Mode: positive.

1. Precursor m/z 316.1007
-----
[84.0811, 0.17] C5H10N+
[86.0967, 0.06] C5H12N+
[116.0705, 0.17] C5H10NO2+
[121.0285, 0.04] C7H5O2+
[122.0712, 0.15]
[123.0749, 0.08]
[129.1024, 0.27]
[130.0866, 0.05] C6H12NO2+
[147.1133, 0.05]
[174.9916, 0.06]
[179.0343, 0.05] C9H7O4+
[184.9797, 0.06]
[201.1233, 0.11]
[208.0589, 0.06] C8H11NNaO4+
[217.1178, 0.13]
[226.0691, 0.22] C8H13NNaO5+ (C3H6O3 lost)
[244.0797, 0.17] C8H15NNaO6+ (C3H4O2 lost)
[252.1000, 0.06]
[275.0086, 0.04]
[298.1270, 0.05]
[299.1613, 0.04]
[316.1019, 1.00] C11H19NNaO8+ (precursor)
-----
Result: Tentative composition C11H19NNaO8+. Observed at 39 s.
Structure candidates for C11H19NO8 [M+Na]+, most likely first: N-Acetylmuramic acid, CC(=O)NC(C=O)C(OC(C)C(=O)O)C(O)C(O)CO, p=0.48; 2-Acetamido-4-O-(1-carboxyethyl)-2-deoxyglucose, CC(=O)NC1C(O)OC(CO)C(OC(C)C(=O)O)C1O, p=0.05; CC(=O)NC1C(O)OC(CO)C(O)C1OCCC(=O)O, p=0.04; other, p=0.43

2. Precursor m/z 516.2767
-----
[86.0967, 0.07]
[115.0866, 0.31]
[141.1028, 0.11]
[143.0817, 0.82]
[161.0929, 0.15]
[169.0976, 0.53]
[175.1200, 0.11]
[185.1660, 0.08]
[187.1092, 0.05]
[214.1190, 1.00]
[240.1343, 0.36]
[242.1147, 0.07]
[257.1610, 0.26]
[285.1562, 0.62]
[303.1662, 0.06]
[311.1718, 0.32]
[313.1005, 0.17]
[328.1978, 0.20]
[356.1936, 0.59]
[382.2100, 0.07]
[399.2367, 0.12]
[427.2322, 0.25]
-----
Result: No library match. Formula: undetermined. By mass alone: 169.0976 C8H13N2O2+, 161.0929 C6H13N2O3+, 143.0817 C6H11N2O2+, 141.1028 C7H13N2O+, 115.0866 C5H11N2O+, 86.0967 C5H12N+. Observed at 42 s.

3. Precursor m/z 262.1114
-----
[83.0495, 0.01]
[84.0812, 0.01] C5H10N+
[85.0286, 0.02] C4H5O2+
[86.0966, 0.02] C5H12N+
[87.1001, 0.01]
[97.0107, 0.01] C5H5S+
[101.0599, 0.05] C5H9O2+
[112.0758, 0.11] C6H10NO+
[115.0869, 0.01]
[129.1023, 0.01]
[144.0480, 0.07] C6H10NOS+
[154.0865, 0.01]
[157.0974, 0.03]
[162.0585, 0.02] C6H12NO2S+
[175.1078, 0.03]
[180.1021, 0.04] C10H14NO2+ (CH6O2S lost)
[199.1079, 0.03]
[200.0743, 0.01] C9H14NO2S+ (C2H6O2 lost)
[217.1184, 0.05]
[226.0901, 0.01] C11H16NO2S+ (2 H2O lost)
[244.1004, 0.17] C11H18NO3S+ (H2O lost)
[262.1112, 1.00] C11H20NO4S+ (precursor)
-----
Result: Tentative composition C11H20NO4S+. Observed at 43 s.

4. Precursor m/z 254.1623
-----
[84.0807, 0.02]
[98.0600, 0.02]
[101.0596, 0.03]
[125.0710, 0.02]
[137.0461, 0.04] C5H5N4O+
[138.0504, 0.04]
[154.0500, 0.04]
[167.1184, 0.06] C9H15N2O+ (C2H5N3O lost)
[194.1290, 0.11] C10H16N3O+ (CH4N2O lost)
[195.1131, 0.87] C10H15N2O2+ (CH5N3 lost)
[208.0597, 0.04]
[236.0635, 0.03]
[237.1352, 0.05] C11H17N4O2+ (NH3 lost)
[254.1618, 1.00] C11H20N5O2+ (precursor)
-----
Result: Tentatively Verpacamide A, NC(N)=NCCCC1NC(=O)C2CCCN2C1=O or a related isomer (C11H19N5O2, [M+H]+). Observed at 44 s.
Structure candidates for C11H19N5O2 [M+H]+, most likely first: Verpacamide A, NC(N)=NCCCC1NC(=O)C2CCCN2C1=O, p=0.58; other, p=0.42

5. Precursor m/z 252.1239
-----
[83.0495, 0.03] C5H7O+
[84.0811, 0.01]
[86.0967, 0.02] C5H12N+
[101.0599, 0.21] C5H9O2+
[136.0620, 0.07]
[152.0708, 0.59] C8H10NO2+
[166.0869, 0.01]
[252.1239, 1.00] C13H18NO4+ (precursor)
-----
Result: Tentative composition C13H18NO4+. Observed at 46 s.

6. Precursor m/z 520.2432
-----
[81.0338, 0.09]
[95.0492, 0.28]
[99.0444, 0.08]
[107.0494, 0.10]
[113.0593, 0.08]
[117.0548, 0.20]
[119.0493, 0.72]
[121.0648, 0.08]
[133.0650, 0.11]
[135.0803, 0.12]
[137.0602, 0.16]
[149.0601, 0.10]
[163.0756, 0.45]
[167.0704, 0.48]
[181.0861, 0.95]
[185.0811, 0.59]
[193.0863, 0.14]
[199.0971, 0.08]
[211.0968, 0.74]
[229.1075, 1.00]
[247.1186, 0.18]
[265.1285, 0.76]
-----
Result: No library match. Ranked ion formulas (unconfirmed): C20H42NO12S+ 0.09. By mass alone: 137.0602 C8H9O2+, 135.0803 C9H11O+, 121.0648 C8H9O+, 117.0548 C5H9O3+, 107.0494 C7H7O+, 99.0444 C5H7O2+, 95.0492 C6H7O+, 81.0338 C5H5O+. Observed at 48 s.

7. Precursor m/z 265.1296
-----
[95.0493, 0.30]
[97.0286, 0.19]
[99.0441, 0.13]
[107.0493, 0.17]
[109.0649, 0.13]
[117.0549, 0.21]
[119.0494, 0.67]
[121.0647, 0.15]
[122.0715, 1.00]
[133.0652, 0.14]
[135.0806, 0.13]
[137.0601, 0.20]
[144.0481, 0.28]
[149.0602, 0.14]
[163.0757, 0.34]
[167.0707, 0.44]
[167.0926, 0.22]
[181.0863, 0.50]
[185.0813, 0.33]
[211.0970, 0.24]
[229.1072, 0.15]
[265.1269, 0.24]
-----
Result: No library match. Formula: undetermined. Losses from the precursor: 3 H2O to 211.0970. By mass alone: 135.0806 C9H11O+, 122.0715 C6H8N3+, 121.0647 C8H9O+, 117.0549 C5H9O3+, 109.0649 C7H9O+, 107.0493 C7H7O+, 99.0441 C5H7O2+, 95.0493 C6H7O+. Observed at 48 s.

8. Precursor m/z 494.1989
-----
[84.0445, 0.18] C4H6NO+
[96.0445, 0.03]
[98.0601, 0.03]
[102.0551, 0.11] C4H8NO2+
[116.0706, 0.18] C5H10NO2+
[126.0551, 0.32] C6H8NO2+
[126.0932, 0.02]
[129.1025, 0.03]
[130.0500, 0.15] C5H8NO3+
[136.0755, 0.03]
[138.0551, 1.00] C7H8NO2+
[144.0658, 0.25] C6H10NO3+
[148.0607, 0.98] C5H10NO4+
[168.0657, 0.25] C8H10NO3+
[186.0765, 0.12] C8H12NO4+
[219.0985, 0.03]
[291.1186, 0.16] C11H19N2O7+
[298.7637, 0.03]
[301.1407, 0.21] C13H21N2O6+
[302.9715, 0.03]
[329.1342, 0.16] C14H21N2O7+
[356.0421, 0.03]
-----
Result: Tentatively CC(=O)NC1C(O)OC(CO)C(O)C1OC(C)C(=O)NC(C)C(=O)NC(CCC(=O)O)C(=O)O or a related isomer (C19H31N3O12, [M+H]+). Observed at 48 s.
Structure candidates for C19H31N3O12 [M+H]+, most likely first: CC(=O)NC1C(O)OC(CO)C(O)C1OC(C)C(=O)NC(C)C(=O)NC(CCC(=O)O)C(=O)O, p=0.59; other, p=0.41

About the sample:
Organism: Mus musculus
MS platform: Q Exactive
Study design: Fecal metabolomics of mice on normal chow or high-fat diet, given a bile salt hydrolase (BSH) treatment, an inactive BSH control, or a vehicle. The design tests how BSH activity and diet change the fecal metabolome.
Preparation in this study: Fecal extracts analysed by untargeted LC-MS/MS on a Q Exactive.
Treatment: BSH active (BSH+)
Medium: normal chow diet
Material: feces
Title: BSH diet mouse fecal QE
Keywords: bile, bile salt hydrolase, diet, fecal
